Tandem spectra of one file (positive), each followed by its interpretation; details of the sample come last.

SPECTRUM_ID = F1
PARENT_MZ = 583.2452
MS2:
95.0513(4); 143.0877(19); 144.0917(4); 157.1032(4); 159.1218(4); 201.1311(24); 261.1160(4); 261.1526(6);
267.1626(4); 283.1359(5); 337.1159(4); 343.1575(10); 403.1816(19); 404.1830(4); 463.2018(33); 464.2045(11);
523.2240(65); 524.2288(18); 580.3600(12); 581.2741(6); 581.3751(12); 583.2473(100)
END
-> Tentative formulas, best first: C26H39N4O9S+ (score 0.23, explains 80%). Neutral losses: C2H4O2 to 523.2240, C6H12O6 to 403.1816. Retention 5.1 min.

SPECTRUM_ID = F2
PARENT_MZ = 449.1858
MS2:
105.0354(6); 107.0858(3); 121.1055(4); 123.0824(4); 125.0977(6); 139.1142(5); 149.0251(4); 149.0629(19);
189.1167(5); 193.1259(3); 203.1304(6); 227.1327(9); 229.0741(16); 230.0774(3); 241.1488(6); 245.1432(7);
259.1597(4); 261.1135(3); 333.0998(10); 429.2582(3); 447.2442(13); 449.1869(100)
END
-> Fragments with one fitting formula: 123.0824 C8H11O+. Retention 5.1 min.

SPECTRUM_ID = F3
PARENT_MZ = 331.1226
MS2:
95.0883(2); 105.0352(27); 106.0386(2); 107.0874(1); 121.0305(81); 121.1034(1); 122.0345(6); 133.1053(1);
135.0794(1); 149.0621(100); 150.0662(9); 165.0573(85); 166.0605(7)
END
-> Tentative formulas, best first: C16H19N4O2S+ (score 0.49, explains 95%). Retention 5.1 min.

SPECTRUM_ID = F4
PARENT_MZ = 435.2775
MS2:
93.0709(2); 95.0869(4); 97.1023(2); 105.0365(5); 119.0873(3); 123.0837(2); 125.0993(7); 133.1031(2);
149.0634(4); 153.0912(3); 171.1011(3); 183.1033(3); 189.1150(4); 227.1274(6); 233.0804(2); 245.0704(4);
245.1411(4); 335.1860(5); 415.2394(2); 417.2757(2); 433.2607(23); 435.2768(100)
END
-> Tentative composition C25H39O6+. Another ion of the same compound would help confirm this. Retention 5.2 min.

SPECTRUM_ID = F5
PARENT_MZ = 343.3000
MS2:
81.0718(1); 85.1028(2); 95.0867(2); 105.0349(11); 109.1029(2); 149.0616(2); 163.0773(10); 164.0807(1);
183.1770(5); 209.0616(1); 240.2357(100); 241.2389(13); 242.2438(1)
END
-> The ion is C19H39N2O3+. Much of the strong signal is not assigned to this ion. Retention 5.2 min.

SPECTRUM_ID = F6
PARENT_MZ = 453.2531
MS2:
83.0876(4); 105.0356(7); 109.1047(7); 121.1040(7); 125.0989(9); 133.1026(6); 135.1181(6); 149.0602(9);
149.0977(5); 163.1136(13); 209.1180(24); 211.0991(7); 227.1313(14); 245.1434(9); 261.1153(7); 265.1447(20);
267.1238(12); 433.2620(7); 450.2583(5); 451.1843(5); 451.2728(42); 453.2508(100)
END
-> Fragments with one fitting formula: 135.1181 C10H15+, 83.0876 C6H11+. Retention 5.2 min.

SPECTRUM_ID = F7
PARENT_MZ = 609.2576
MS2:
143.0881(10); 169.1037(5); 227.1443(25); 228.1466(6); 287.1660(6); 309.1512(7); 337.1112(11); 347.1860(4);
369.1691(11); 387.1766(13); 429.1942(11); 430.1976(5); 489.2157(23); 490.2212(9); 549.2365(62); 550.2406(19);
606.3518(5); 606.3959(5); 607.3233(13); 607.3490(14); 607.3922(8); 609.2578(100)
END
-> Likely formula C28H42O13 ([M+Na]+, ion C28H42NaO13+). A better scan would help confirm this. (p = 0.90). Retention 5.3 min.
Annotated peaks: m/z 609.2578 C28H42NaO13+ precursor; m/z 369.1691 C20H26NaO5+; m/z 309.1512 C20H21O3+; m/z 287.1660 C18H23O3+; m/z 227.1443 C16H19O+

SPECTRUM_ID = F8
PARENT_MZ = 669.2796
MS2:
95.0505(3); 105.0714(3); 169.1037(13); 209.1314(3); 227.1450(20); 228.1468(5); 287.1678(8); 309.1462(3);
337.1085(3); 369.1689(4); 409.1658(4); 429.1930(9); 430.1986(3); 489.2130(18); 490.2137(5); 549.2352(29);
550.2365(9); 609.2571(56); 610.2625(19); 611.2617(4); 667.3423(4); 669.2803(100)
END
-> Tentative composition C30H46NaO15+. (p = 0.69). Retention 5.3 min.
Annotated peaks: m/z 669.2803 C30H46NaO15+ precursor; m/z 489.2130 C24H34NaO9+; m/z 409.1658 C15H30NaO11+; m/z 369.1689 C20H26NaO5+; m/z 287.1678 C18H23O3+; m/z 227.1450 C16H19O+; m/z 105.0714 C8H9+; m/z 95.0505 C6H7O+

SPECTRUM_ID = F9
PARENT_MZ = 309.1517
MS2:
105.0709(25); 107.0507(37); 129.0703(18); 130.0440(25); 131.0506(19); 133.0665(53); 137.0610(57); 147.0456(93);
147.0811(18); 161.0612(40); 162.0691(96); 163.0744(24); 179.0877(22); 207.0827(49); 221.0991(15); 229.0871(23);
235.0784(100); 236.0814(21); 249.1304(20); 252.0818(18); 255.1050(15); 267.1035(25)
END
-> Tentative composition C20H21O3+. (p = 0.81). Retention 5.3 min.
Annotated peaks: m/z 267.1035 C17H15O3+ (C3H6 lost); m/z 255.1050 C16H15O3+ (C4H6 lost); m/z 249.1304 C18H17O+ (C2H4O2 lost); m/z 235.0784 C16H11O2+ (C4H10O lost); m/z 229.0871 C14H13O3+ (C6H8 lost); m/z 221.0991 C16H13O+ (C4H8O2 lost); m/z 207.0827 C15H11O+; m/z 179.0877 C14H11+; m/z 161.0612 C10H9O2+; m/z 147.0811 C10H11O+; m/z 147.0456 C9H7O2+; m/z 137.0610 C8H9O2+; m/z 133.0665 C9H9O+; m/z 131.0506 C9H7O+; m/z 129.0703 C10H9+; m/z 107.0507 C7H7O+; m/z 105.0709 C8H9+

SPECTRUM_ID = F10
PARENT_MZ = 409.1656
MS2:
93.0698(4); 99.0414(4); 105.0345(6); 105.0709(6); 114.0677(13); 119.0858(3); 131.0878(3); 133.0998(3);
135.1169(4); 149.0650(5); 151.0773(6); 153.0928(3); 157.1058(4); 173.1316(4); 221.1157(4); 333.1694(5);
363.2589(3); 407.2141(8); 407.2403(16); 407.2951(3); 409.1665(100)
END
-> Tentative composition C22H26NaO6+. A better scan would help confirm this. (p = 0.72). Retention 5.4 min.
Annotated peaks: m/z 409.1665 C22H26NaO6+ precursor; m/z 153.0928 C9H13O2+; m/z 151.0773 C9H11O2+; m/z 135.1169 C10H15+; m/z 119.0858 C9H11+; m/z 105.0709 C8H9+; m/z 105.0345 C7H5O+; m/z 99.0414 C3H8NaO2+; m/z 93.0698 C7H9+

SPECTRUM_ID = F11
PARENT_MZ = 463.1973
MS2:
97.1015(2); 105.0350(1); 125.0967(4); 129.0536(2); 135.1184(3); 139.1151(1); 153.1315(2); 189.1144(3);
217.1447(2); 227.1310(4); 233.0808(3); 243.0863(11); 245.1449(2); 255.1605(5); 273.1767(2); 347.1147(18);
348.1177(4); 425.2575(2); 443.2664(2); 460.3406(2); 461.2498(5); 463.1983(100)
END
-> Tentative composition C22H32NaO9+. A better scan would help confirm this. (p = 0.87). Retention 5.4 min.
Annotated peaks: m/z 463.1983 C22H32NaO9+ precursor; m/z 347.1147 C16H20NaO7+; m/z 255.1605 C14H23O4+; m/z 217.1447 C11H21O4+; m/z 189.1144 C9H17O4+; m/z 135.1184 C10H15+; m/z 125.0967 C8H13O+; m/z 105.0350 C7H5O+; m/z 97.1015 C7H13+

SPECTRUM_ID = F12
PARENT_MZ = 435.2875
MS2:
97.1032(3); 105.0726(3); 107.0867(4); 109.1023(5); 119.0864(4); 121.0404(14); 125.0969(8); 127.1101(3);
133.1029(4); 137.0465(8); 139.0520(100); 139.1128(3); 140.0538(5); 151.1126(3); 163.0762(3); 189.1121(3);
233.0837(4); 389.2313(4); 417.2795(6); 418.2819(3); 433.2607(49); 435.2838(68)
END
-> Tentative composition C24H39N2O5+. (p = 0.79). Retention 5.4 min.
Annotated peaks: m/z 435.2838 C24H39N2O5+ precursor; m/z 417.2795 C24H37N2O4+ (H2O lost); m/z 139.0520 C6H7N2O2+; m/z 137.0465 C4H9O5+; m/z 125.0969 C8H13O+; m/z 121.0404 C6H5N2O+; m/z 119.0864 C9H11+; m/z 109.1023 C8H13+

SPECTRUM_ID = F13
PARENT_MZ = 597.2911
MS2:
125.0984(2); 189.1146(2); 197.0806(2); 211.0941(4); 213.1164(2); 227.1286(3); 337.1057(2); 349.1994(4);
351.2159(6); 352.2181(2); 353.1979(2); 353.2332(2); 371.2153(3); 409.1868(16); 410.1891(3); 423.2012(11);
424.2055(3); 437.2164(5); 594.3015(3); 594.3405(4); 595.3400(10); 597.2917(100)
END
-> Tentative composition C28H46NaO12+. Retention 5.4 min.
Annotated peaks: m/z 597.2917 C28H46NaO12+ precursor; m/z 227.1286 C12H19O4+; m/z 211.0941 C9H16NaO4+; m/z 189.1146 C9H17O4+

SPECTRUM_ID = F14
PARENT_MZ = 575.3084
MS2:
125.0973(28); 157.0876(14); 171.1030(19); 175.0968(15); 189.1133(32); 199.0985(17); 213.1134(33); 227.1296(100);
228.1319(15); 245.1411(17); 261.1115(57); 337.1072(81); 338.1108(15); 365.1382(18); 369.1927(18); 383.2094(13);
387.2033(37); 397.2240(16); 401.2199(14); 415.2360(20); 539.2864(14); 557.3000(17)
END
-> Tentative composition C28H47O12+. Retention 5.5 min.
Annotated peaks: m/z 557.3000 C28H45O11+ (H2O lost); m/z 539.2864 C28H43O10+ (2 H2O lost); m/z 415.2360 C21H35O8+; m/z 401.2199 C20H33O8+; m/z 397.2240 C21H33O7+; m/z 387.2033 C19H31O8+; m/z 383.2094 C20H31O7+; m/z 369.1927 C19H29O7+; m/z 261.1115 C15H17O4+; m/z 245.1411 C12H21O5+; m/z 227.1296 C12H19O4+; m/z 213.1134 C11H17O4+; m/z 199.0985 C10H15O4+; m/z 189.1133 C9H17O4+; m/z 175.0968 C8H15O4+; m/z 171.1030 C9H15O3+; m/z 157.0876 C8H13O3+; m/z 125.0973 C8H13O+

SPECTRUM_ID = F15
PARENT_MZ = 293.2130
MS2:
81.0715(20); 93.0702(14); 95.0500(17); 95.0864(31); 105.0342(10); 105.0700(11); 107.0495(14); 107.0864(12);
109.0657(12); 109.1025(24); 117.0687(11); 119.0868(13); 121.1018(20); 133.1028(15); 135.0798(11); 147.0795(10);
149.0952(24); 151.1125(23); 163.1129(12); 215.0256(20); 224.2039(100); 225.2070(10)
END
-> The ion is C18H29O3+. A better scan would help confirm this. (p = 0.92). Retention 5.5 min.
Annotated peaks: m/z 163.1129 C11H15O+; m/z 151.1125 C10H15O+; m/z 149.0952 C10H13O+; m/z 147.0795 C10H11O+; m/z 135.0798 C9H11O+; m/z 133.1028 C10H13+; m/z 121.1018 C9H13+; m/z 119.0868 C9H11+; m/z 117.0687 C9H9+; m/z 109.1025 C8H13+; m/z 109.0657 C7H9O+; m/z 107.0864 C8H11+; m/z 107.0495 C7H7O+; m/z 105.0700 C8H9+; m/z 105.0342 C7H5O+; m/z 95.0864 C7H11+; m/z 95.0500 C6H7O+; m/z 93.0702 C7H9+; m/z 81.0715 C6H9+

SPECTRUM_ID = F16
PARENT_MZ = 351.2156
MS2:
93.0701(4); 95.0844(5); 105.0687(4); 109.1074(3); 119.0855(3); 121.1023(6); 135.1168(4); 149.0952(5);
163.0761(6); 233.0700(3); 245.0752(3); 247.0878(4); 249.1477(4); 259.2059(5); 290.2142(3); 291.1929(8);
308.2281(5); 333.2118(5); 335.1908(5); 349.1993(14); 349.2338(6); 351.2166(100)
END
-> Tentative composition C20H31O5+. Retention 5.5 min.

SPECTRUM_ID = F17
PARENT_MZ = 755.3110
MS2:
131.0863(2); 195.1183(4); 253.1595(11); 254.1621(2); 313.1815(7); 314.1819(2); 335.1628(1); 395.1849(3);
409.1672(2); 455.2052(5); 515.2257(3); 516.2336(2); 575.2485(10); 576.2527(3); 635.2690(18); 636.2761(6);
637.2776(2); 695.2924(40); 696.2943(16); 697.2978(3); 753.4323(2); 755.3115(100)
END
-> Tentative composition C34H52NaO17+. (p = 0.67). Retention 5.5 min.
Annotated peaks: m/z 755.3115 C34H52NaO17+ precursor; m/z 575.2485 C28H40NaO11+; m/z 515.2257 C26H36NaO9+; m/z 455.2052 C24H32NaO7+; m/z 195.1183 C15H15+; m/z 131.0863 C10H11+

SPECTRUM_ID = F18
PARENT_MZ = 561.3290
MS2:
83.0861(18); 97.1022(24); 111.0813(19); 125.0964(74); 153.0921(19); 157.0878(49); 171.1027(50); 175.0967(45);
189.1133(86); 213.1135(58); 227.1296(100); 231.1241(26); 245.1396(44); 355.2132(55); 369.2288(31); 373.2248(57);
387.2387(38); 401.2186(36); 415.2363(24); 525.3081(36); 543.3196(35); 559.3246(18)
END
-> Tentative composition C28H49O11+. Retention 5.5 min.
Annotated peaks: m/z 543.3196 C28H47O10+ (H2O lost); m/z 525.3081 C28H45O9+ (2 H2O lost); m/z 415.2363 C21H35O8+; m/z 401.2186 C20H33O8+; m/z 387.2387 C20H35O7+; m/z 373.2248 C19H33O7+; m/z 369.2288 C20H33O6+; m/z 355.2132 C19H31O6+; m/z 245.1396 C12H21O5+; m/z 231.1241 C11H19O5+; m/z 227.1296 C12H19O4+; m/z 213.1135 C11H17O4+; m/z 189.1133 C9H17O4+; m/z 175.0967 C8H15O4+; m/z 171.1027 C9H15O3+; m/z 157.0878 C8H13O3+; m/z 153.0921 C9H13O2+; m/z 125.0964 C8H13O+; m/z 111.0813 C7H11O+; m/z 97.1022 C7H13+; m/z 83.0861 C6H11+

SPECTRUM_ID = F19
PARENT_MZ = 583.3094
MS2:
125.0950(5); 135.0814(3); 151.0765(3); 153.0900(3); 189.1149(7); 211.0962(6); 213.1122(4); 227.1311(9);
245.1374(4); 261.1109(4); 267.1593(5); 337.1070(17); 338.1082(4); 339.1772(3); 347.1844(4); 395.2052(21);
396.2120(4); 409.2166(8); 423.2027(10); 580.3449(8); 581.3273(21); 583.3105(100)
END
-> Likely formula C28H48O11 ([M+Na]+, ion C28H48NaO11+). (p = 0.75). Retention 5.5 min.
Annotated peaks: m/z 583.3105 C28H48NaO11+ precursor; m/z 423.2027 C20H32NaO8+; m/z 409.2166 C20H34NaO7+; m/z 347.1844 C18H28NaO5+; m/z 151.0765 C9H11O2+; m/z 135.0814 C9H11O+

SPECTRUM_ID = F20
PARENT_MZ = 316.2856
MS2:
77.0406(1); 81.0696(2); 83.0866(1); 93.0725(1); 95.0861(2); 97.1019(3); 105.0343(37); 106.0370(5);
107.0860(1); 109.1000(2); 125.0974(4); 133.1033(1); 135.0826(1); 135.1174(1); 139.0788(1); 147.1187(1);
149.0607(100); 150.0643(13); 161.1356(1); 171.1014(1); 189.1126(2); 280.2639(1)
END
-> Tentative composition C18H38NO3+. Retention 5.6 min.

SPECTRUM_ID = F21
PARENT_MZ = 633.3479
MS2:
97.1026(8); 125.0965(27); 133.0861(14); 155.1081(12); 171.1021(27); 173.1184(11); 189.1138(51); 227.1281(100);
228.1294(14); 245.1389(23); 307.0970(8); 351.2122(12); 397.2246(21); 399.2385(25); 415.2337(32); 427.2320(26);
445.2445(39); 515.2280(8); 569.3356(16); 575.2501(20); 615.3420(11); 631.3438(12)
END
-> Tentative composition C31H53O13+. A better scan would help confirm this. (p = 0.72). Retention 5.6 min.
Annotated peaks: m/z 615.3420 C31H51O12+ (H2O lost); m/z 569.3356 C30H49O10+ (CH2O2 + H2O lost); m/z 445.2445 C22H37O9+; m/z 427.2320 C22H35O8+; m/z 415.2337 C21H35O8+; m/z 399.2385 C21H35O7+; m/z 397.2246 C21H33O7+; m/z 307.0970 C19H15O4+; m/z 245.1389 C12H21O5+; m/z 227.1281 C12H19O4+; m/z 189.1138 C9H17O4+; m/z 173.1184 C9H17O3+; m/z 171.1021 C9H15O3+; m/z 155.1081 C9H15O2+; m/z 133.0861 C6H13O3+; m/z 125.0965 C8H13O+; m/z 97.1026 C7H13+

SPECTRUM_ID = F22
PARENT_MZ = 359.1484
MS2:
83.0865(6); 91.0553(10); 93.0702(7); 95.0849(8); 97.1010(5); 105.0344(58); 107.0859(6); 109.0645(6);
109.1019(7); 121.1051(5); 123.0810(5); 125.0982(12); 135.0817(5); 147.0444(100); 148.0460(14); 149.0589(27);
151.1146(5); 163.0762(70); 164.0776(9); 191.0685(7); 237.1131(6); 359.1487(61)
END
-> Tentative formulas, best first: C20H23O6+ (score 0.71, explains 85%). If right, neutral C20H22O6, [M+H]+. Under C20H23O6+: peaks explained: 237.1131 C13H17O4+, 191.0685 C11H11O3+, 163.0762 C10H11O2+, 149.0589 C9H9O2+, 147.0444 C9H7O2+, 135.0817 C9H11O+, 125.0982 C8H13O+, 123.0810 C8H11O+, 109.1019 C8H13+, 109.0645 C7H9O+, 107.0859 C8H11+, 105.0344 C7H5O+, 97.1010 C7H13+, 95.0849 C7H11+, 93.0702 C7H9+, 91.0553 C7H7+, 83.0865 C6H11+. Retention 5.6 min.

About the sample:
Sample origin: Homo sapiens
Mass spectrometer: maXis
Preparation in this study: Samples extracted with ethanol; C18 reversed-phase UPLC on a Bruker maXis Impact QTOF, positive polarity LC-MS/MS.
Clinical group: healthy late preterm infant
Material: oral cavity swab
Method: C18 RP-UPLC maXis Impact positive mode
